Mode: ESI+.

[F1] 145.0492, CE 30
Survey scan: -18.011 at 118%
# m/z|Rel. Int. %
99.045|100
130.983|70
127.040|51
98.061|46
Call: Composition C6H9O4+; not identified further. Eluted at 24.6 min.

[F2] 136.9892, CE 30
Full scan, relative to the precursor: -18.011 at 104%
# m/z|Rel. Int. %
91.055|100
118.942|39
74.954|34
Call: Likely inorganic or metal-containing ion. A better scan would help confirm this. (p = 0.78). Eluted at 24.6 min.

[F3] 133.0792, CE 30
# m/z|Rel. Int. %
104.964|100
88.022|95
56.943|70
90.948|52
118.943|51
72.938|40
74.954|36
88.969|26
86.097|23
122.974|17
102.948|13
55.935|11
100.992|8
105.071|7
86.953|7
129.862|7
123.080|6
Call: Likely inorganic or metal-containing ion. (p = 0.80) The spectrum may be mixed. Eluted at 24.6 min.

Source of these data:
Organism or sample type: Homo sapiens
MS platform: Agilent 6545 QTOF
Preparation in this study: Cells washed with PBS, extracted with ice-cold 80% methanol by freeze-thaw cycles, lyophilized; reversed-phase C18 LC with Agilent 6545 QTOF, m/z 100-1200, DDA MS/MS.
Genotype: KDM2B knockdown (shKDM2B)
Strain: MDA-MB-231
Material: breast cancer cells
Extract: 80% methanol
Sample: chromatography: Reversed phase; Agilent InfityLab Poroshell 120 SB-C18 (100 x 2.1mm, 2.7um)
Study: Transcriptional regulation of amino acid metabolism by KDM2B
